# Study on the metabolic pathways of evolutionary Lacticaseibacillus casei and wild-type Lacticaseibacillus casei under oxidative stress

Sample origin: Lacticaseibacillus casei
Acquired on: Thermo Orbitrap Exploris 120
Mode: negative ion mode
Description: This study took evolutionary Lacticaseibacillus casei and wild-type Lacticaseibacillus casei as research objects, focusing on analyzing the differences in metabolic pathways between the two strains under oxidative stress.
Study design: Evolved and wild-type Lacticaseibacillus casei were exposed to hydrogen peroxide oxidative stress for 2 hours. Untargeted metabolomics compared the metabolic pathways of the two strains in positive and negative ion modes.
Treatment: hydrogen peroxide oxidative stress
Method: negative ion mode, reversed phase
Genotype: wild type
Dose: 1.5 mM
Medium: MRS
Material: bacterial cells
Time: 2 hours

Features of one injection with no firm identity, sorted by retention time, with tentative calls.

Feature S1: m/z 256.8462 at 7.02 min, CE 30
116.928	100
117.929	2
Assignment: Likely inorganic or metal-containing ion. A better scan would help confirm this.

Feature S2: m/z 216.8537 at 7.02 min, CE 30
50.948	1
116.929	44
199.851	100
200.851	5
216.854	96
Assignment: Likely inorganic or metal-containing ion.

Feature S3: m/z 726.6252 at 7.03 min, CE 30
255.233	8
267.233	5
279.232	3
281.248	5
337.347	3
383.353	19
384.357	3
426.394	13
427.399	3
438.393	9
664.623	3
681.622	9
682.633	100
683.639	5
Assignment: Composition C43H84NO7-; not identified further.
